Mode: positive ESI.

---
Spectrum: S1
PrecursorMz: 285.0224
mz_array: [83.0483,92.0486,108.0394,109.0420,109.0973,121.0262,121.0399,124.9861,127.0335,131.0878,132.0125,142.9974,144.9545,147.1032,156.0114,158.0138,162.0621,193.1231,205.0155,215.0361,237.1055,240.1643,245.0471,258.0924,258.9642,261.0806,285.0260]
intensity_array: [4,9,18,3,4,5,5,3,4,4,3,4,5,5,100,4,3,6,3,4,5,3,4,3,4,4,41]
ion: [null,"C6H6N+",null,null,null,null,null,null,null,null,null,null,null,null,"C6H6NO2S+",null,null,null,null,null,null,null,null,null,null,null,null]
-> [M+H]+ of C10H9ClN4O2S; best candidate, uncertain: Sulfachloropyridazine, Nc1ccc(S(=O)(=O)Nc2ccc(Cl)nn2)cc1. Class: Benzene and substituted derivatives. (p = 0.58). Retention time: 131 s.
Possible structures for C10H9ClN4O2S [M+H]+ (probability): 58% Sulfachloropyridazine, Nc1ccc(S(=O)(=O)Nc2ccc(Cl)nn2)cc1 | 19% Sulfaclozine, Nc1ccc(S(=O)(=O)Nc2cncc(Cl)n2)cc1 | 23% not listed

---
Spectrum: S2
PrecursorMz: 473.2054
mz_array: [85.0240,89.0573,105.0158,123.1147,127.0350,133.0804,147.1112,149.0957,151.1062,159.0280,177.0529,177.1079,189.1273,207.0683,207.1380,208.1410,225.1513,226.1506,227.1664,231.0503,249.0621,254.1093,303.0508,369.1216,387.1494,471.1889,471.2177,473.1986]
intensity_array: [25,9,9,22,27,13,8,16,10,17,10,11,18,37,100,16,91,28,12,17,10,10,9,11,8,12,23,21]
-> Ion formula probably C22H33O11+. This scan alone may not settle the call. Much of the strong signal is not assigned to this ion. Retention time: 132 s.

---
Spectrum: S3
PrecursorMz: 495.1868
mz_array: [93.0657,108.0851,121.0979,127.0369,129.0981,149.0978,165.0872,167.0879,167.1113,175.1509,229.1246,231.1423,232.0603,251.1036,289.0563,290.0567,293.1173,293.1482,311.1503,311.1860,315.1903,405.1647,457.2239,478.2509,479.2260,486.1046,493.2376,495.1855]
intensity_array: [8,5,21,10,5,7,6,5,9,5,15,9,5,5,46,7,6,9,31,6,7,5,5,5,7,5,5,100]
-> Ion formula probably C24H31O11+. This scan alone may not settle the call. Retention time: 132 s.

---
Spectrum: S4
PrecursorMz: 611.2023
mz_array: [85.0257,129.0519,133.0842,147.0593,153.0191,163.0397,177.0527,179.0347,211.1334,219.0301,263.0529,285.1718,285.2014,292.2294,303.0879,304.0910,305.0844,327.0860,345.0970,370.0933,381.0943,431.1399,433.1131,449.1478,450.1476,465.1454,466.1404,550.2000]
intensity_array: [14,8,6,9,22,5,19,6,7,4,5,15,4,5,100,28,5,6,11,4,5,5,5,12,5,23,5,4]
ion: [null,null,"C6H13O3+",null,"C7H5O4+","C9H7O3+","C10H9O3+","C9H7O4+","C12H19O3+","C11H7O5+","C13H11O6+",null,null,null,"C16H15O6+",null,"C12H17O9+","C18H15O6+","C18H17O7+",null,null,"C15H27O14+",null,null,null,null,null,null]
-> Tentatively Hesperidin, COc1ccc(C2CC(=O)c3c(O)cc(OC4OC(COC5OC(C)C(O)C(O)C5O)C(O)C(O)C4O)cc3O2)cc1O or a related isomer (C28H34O15, [M+H]+). (p = 0.64). Retention time: 132 s.
Possible structures for C28H34O15 [M+H]+ (probability): 64% Hesperidin, COc1ccc(C2CC(=O)c3c(O)cc(OC4OC(COC5OC(C)C(O)C(O)C5O)C(O)C(O)C4O)cc3O2)cc1O | 4% Clematin, COc1cc(C2CC(=O)c3c(O)cc(OC4OC(COC5OC(C)C(O)C(O)C5O)C(O)C(O)C4O)cc3O2)ccc1O | 4% Neohesperidin, COc1ccc(C2CC(=O)c3c(O)cc(OC4OC(CO)C(O)C(O)C4OC4OC(C)C(O)C(O)C4O)cc3O2)cc1O | 3% COc1ccc(C=CC(=O)c2c(O)cc(OC3OC(CO)C(O)C(O)C3OC3OC(C)C(O)C(O)C3O)cc2O)cc1O | 25% not listed

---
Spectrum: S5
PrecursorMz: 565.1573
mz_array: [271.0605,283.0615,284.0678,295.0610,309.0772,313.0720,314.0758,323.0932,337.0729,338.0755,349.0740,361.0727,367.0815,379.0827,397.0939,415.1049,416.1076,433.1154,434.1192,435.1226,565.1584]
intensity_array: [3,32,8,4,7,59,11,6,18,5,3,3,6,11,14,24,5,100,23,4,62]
ion: [null,"C16H11O5+",null,"C17H11O5+","C18H13O5+","C17H13O6+",null,null,"C12H17O11+",null,null,null,"C20H15O7+","C14H19O12+",null,null,null,"C21H21O10+",null,null,"C26H29O14+ (precursor)"]
-> Tentatively O=c1cc(-c2ccc(O)cc2)oc2c(C3OC(CO)C(O)C(O)C3OC3OC(CO)C(O)C3O)c(O)cc(O)c12 or a related isomer (C26H28O14, [M+H]+). Class: Flavonoids. (p = 0.52). Retention time: 135 s.
Possible structures for C26H28O14 [M+H]+ (probability): 10% Isovitexin 2''-O-arabinoside, O=c1cc(-c2ccc(O)cc2)oc2cc(O)c(C3OC(CO)C(O)C(O)C3OC3OCC(O)C(O)C3O)c(O)c12 | 6% O=c1cc(-c2ccc(O)cc2)oc2c(C3OC(CO)C(O)C(O)C3OC3OCC(O)C(O)C3O)c(O)cc(O)c12 | 4% O=c1cc(-c2ccc(O)cc2)oc2c(C3OC(CO)C(O)C(O)C3OC3OC(CO)C(O)C3O)c(O)cc(O)c12 | 80% not listed

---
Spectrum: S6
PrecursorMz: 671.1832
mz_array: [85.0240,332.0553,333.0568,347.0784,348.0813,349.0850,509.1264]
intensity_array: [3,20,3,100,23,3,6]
ion: [null,null,null,"C10H19O13+",null,null,"C23H25O13+"]
-> C29H35O18+; most likely C29H34O18 as [M+H]+. No structure assigned. Class: Flavonoids. (p = 0.98). Retention time: 135 s.
Possible structures for C29H34O18 [M+H]+ (probability): 8% COc1cc(-c2oc3cc(O)c(OC)c(O)c3c(=O)c2OC2OC(COC3OC(CO)C(O)C(O)C3O)C(O)C(O)C2O)ccc1O | 3% Limocitrin 3-O-sophoroside, COc1cc(-c2oc3c(OC)c(O)cc(O)c3c(=O)c2OC2OC(CO)C(O)C(O)C2OC2OC(CO)C(O)C(O)C2O)ccc1O | 3% COc1cc(-c2oc3c(OC)c(O)cc(O)c3c(=O)c2OC2OC(COC3OC(CO)C(O)C(O)C3O)C(O)C(O)C2O)ccc1O (in silico) | 86% not listed

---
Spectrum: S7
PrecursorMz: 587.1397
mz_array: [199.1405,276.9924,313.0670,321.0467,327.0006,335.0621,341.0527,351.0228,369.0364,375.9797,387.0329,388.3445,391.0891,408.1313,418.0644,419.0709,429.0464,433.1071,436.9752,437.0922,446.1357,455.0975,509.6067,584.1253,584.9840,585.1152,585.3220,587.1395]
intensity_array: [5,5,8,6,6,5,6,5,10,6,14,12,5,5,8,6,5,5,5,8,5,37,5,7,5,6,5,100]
ion: [null,"C10H6NaO8+",null,"C11H13O11+",null,"C12H15O11+",null,null,null,null,null,null,null,null,null,null,"C20H13O11+",null,null,null,null,null,null,null,null,null,null,"C26H28NaO14+ (precursor)"]
-> Tentatively Isovitexin 2''-O-arabinoside, O=c1cc(-c2ccc(O)cc2)oc2cc(O)c(C3OC(CO)C(O)C(O)C3OC3OCC(O)C(O)C3O)c(O)c12 or a related isomer (C26H28O14, [M+Na]+). This scan alone may not settle the call. (p = 0.54). Retention time: 135 s.
Possible structures for C26H28O14 [M+Na]+ (probability): 13% Isovitexin 2''-O-arabinoside, O=c1cc(-c2ccc(O)cc2)oc2cc(O)c(C3OC(CO)C(O)C(O)C3OC3OCC(O)C(O)C3O)c(O)c12 | 6% O=c1cc(-c2ccc(O)cc2)oc2c(C3OC(CO)C(O)C(O)C3OC3OC(CO)C(O)C3O)c(O)cc(O)c12 | 81% not listed

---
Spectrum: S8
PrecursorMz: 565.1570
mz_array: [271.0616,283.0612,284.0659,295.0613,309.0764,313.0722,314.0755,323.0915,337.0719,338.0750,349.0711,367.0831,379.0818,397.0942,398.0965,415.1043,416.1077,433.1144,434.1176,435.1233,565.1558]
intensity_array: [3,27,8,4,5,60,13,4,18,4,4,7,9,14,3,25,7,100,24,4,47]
ion: [null,"C16H11O5+",null,null,"C18H13O5+","C17H13O6+",null,"C19H15O5+","C19H13O6+",null,null,null,null,null,null,null,null,"C21H21O10+",null,null,"C26H29O14+ (precursor)"]
-> Tentatively O=c1cc(-c2ccc(O)cc2)oc2c(C3OC(CO)C(O)C(O)C3OC3OC(CO)C(O)C3O)c(O)cc(O)c12 or a related isomer (C26H28O14, [M+H]+). Class: Flavonoids. (p = 0.52). Retention time: 136 s.
Possible structures for C26H28O14 [M+H]+ (probability): 10% Isovitexin 2''-O-arabinoside, O=c1cc(-c2ccc(O)cc2)oc2cc(O)c(C3OC(CO)C(O)C(O)C3OC3OCC(O)C(O)C3O)c(O)c12 | 6% O=c1cc(-c2ccc(O)cc2)oc2c(C3OC(CO)C(O)C(O)C3OC3OCC(O)C(O)C3O)c(O)cc(O)c12 | 4% O=c1cc(-c2ccc(O)cc2)oc2c(C3OC(CO)C(O)C(O)C3OC3OC(CO)C(O)C3O)c(O)cc(O)c12 | 80% not listed

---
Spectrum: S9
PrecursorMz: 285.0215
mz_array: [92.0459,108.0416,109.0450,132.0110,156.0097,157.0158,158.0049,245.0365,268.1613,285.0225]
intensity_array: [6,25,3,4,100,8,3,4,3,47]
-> Likely Sulfachloropyridazine, Nc1ccc(S(=O)(=O)Nc2ccc(Cl)nn2)cc1 (C10H9ClN4O2S, [M+H]+). (p = 0.89). Retention time: 136 s.
Possible structures for C10H9ClN4O2S [M+H]+ (probability): 89% Sulfachloropyridazine, Nc1ccc(S(=O)(=O)Nc2ccc(Cl)nn2)cc1 | 4% Sulfaclozine, Nc1ccc(S(=O)(=O)Nc2cncc(Cl)n2)cc1 | 7% not listed

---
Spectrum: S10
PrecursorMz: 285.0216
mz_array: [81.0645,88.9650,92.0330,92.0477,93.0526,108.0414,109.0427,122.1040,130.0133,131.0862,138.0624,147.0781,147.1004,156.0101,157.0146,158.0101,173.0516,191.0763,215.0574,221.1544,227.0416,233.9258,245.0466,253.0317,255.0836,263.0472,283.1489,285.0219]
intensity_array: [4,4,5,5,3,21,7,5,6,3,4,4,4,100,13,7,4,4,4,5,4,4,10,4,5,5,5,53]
ion: [null,null,null,"C6H6N+",null,null,null,null,null,null,null,null,null,"C6H6NO2S+",null,"C5H5ClN3O+",null,null,"C10H7N4O2+ (loss of H3ClS)",null,null,null,null,null,null,null,null,"C10H10ClN4O2S+ (precursor)"]
-> [M+H]+ of C10H9ClN4O2S; best candidate, uncertain: Sulfachloropyridazine, Nc1ccc(S(=O)(=O)Nc2ccc(Cl)nn2)cc1. Class: Benzene and substituted derivatives. (p = 0.58). Retention time: 137 s.
Possible structures for C10H9ClN4O2S [M+H]+ (probability): 58% Sulfachloropyridazine, Nc1ccc(S(=O)(=O)Nc2ccc(Cl)nn2)cc1 | 35% Sulfaclozine, Nc1ccc(S(=O)(=O)Nc2cncc(Cl)n2)cc1 | 7% not listed

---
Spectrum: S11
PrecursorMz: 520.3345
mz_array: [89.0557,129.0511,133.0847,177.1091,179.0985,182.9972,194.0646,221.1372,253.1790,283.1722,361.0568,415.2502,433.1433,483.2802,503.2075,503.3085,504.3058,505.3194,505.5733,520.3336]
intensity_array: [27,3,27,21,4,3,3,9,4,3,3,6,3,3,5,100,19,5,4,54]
ion: [null,null,"C6H13O3+",null,null,null,null,"C10H21O5+",null,null,null,"C18H39O10+",null,null,null,"C22H47O12+ (loss of NH3)",null,null,null,"C22H50NO12+ (precursor)"]
-> [M+NH4]+ of C22H46O12; best candidate, uncertain: undecaethylene glycol, OCCOCCOCCOCCOCCOCCOCCOCCOCCOCCOCCO. This scan alone may not settle the call. (p = 0.56). Retention time: 138 s.
Possible structures for C22H46O12 [M+NH4]+ (probability): 56% undecaethylene glycol, OCCOCCOCCOCCOCCOCCOCCOCCOCCOCCOCCO | 44% not listed

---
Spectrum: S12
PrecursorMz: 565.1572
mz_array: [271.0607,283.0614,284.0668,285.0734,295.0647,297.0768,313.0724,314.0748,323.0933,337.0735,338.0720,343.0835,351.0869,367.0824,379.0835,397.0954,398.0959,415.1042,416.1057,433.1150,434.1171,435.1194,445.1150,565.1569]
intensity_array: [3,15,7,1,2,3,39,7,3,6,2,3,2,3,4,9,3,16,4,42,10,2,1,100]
ion: ["C15H11O5+","C16H11O5+",null,null,"C10H15O10+","C17H13O5+",null,null,null,"C12H17O11+",null,"C11H19O12+",null,null,"C14H19O12+","C14H21O13+",null,null,null,"C21H21O10+",null,null,null,"C26H29O14+ (precursor)"]
-> Tentatively O=c1cc(-c2ccc(O)cc2)oc2c(C3OC(CO)C(O)C(O)C3OC3OC(CO)C(O)C3O)c(O)cc(O)c12 or a related isomer (C26H28O14, [M+H]+). (p = 0.52). Retention time: 138 s.
Possible structures for C26H28O14 [M+H]+ (probability): 10% Isovitexin 2''-O-arabinoside, O=c1cc(-c2ccc(O)cc2)oc2cc(O)c(C3OC(CO)C(O)C(O)C3OC3OCC(O)C(O)C3O)c(O)c12 | 6% O=c1cc(-c2ccc(O)cc2)oc2c(C3OC(CO)C(O)C(O)C3OC3OCC(O)C(O)C3O)c(O)cc(O)c12 | 4% O=c1cc(-c2ccc(O)cc2)oc2c(C3OC(CO)C(O)C(O)C3OC3OC(CO)C(O)C3O)c(O)cc(O)c12 | 80% not listed

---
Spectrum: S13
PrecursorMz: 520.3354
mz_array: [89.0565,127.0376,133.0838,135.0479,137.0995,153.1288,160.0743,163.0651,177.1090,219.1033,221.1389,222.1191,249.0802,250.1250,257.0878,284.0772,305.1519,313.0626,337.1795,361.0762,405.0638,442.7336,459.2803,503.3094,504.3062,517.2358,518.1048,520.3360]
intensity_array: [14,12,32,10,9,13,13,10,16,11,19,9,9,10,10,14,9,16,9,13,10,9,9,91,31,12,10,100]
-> Ion formula probably C22H50NO12+. Retention time: 139 s.

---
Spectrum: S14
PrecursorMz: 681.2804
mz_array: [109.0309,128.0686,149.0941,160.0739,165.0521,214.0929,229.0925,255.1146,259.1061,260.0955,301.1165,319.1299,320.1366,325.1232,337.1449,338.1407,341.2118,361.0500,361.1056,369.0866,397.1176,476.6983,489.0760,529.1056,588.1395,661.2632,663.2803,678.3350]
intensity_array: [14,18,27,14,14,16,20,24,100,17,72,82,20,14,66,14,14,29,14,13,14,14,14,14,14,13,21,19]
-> Tentative formulas, best first: C27H45N4O16+ 0.29. Retention time: 139 s.

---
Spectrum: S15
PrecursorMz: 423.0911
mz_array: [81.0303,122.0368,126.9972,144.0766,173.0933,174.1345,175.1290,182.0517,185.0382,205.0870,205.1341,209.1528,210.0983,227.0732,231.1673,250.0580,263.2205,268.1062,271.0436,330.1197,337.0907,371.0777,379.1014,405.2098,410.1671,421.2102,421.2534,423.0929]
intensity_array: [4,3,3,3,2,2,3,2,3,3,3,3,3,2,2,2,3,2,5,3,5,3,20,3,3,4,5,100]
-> Mass differences fit CO2 to 379.1014, C3H2O3 to 337.0907. Retention time: 140 s.

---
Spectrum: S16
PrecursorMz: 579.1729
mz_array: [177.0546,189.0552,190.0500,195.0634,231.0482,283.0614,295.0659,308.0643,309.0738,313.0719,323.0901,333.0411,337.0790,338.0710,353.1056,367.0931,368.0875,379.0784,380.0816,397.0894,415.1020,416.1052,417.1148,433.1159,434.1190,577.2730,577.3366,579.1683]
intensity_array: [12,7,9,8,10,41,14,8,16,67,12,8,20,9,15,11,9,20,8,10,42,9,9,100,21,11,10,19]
ion: ["C10H9O3+","C11H9O3+",null,"C10H11O4+","C9H11O7+","C16H11O5+","C10H15O10+",null,"C18H13O5+","C17H13O6+","C19H15O5+","C12H13O11+",null,null,"C13H21O11+","C24H15O4+",null,null,null,"C21H17O8+","C21H19O9+",null,"C21H21O9+",null,null,null,null,"C27H31O14+ (precursor)"]
-> Ion formula C27H31O14+; adduct and structure open. (p = 1.00). Retention time: 141 s.

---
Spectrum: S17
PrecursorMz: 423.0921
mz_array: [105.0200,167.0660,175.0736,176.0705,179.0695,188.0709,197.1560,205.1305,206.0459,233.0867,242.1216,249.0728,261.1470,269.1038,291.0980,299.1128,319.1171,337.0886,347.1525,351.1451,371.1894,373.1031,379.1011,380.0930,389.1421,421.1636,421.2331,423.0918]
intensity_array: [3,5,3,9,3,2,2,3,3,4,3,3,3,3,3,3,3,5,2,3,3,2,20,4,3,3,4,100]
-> Ion formula probably C17H20NaO11+. This scan alone may not settle the call. Retention time: 142 s.

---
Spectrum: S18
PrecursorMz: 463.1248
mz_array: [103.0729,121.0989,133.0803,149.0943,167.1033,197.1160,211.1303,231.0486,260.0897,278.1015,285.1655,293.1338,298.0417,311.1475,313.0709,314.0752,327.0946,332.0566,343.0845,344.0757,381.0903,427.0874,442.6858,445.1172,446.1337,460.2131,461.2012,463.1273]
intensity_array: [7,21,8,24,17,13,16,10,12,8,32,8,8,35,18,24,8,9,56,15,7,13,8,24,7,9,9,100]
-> Tentative formulas, best first: C21H24N2O8P+ 0.34. Retention time: 144 s.

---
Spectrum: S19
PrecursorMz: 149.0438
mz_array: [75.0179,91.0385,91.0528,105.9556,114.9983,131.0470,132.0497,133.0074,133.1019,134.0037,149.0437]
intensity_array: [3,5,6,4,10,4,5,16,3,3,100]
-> Ion formula probably C5H9O5+. This scan alone may not settle the call. Retention time: 145 s.

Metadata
Organism or sample type: Citrus sinensis
Acquired on: maXis 4G
Material: leaf
Extract: ethanol (100%)
Project: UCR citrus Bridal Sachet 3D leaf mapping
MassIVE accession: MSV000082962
